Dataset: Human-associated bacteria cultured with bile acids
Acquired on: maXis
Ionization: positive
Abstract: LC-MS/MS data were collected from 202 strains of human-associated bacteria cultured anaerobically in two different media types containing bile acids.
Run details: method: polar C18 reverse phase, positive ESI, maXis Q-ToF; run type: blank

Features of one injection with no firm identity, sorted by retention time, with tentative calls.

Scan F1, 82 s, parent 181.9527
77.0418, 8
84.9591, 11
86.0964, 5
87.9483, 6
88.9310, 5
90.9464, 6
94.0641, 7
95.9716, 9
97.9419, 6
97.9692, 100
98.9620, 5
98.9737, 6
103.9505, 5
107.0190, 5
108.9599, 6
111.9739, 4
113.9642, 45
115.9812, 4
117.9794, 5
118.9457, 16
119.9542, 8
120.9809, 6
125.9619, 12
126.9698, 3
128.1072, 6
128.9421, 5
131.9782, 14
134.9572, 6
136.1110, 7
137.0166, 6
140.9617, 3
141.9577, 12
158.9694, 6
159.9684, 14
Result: Reads as inorganic or metal-containing ion.

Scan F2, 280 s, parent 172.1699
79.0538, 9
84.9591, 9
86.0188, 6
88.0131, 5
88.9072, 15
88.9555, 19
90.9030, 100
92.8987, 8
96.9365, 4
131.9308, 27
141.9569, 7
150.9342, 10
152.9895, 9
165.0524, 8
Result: Ion formula probably C10H22NO+. Some main peaks are unassigned, so the spectrum may be mixed.

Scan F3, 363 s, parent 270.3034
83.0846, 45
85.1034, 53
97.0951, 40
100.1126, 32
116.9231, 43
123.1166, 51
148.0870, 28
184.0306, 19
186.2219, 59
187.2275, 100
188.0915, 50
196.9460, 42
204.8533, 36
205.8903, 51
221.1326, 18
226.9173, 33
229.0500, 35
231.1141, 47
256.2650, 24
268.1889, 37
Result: Not annotated.

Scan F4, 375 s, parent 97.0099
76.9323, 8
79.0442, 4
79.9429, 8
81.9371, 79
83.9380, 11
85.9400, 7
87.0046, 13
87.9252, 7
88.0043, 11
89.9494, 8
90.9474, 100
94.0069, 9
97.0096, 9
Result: Reads as inorganic or metal-containing ion.

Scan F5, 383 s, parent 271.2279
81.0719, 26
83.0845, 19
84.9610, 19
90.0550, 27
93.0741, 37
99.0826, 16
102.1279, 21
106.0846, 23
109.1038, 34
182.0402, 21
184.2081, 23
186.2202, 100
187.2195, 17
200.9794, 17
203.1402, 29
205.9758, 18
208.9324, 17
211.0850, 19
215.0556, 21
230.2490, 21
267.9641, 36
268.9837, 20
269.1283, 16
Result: Unknown.

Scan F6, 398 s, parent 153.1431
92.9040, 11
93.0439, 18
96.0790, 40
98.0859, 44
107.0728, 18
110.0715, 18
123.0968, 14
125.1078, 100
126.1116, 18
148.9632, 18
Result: No confident match or formula.

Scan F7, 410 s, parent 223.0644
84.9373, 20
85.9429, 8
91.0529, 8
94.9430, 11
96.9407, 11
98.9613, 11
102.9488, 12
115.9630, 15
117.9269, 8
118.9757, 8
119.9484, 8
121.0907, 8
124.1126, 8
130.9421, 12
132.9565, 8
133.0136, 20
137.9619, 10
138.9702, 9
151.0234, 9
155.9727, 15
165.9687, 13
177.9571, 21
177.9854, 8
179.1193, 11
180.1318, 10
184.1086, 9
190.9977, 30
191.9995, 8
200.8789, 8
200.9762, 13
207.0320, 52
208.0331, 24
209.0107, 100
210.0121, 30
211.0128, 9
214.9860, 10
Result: Reads as siloxane background ion. A better scan would help confirm this.
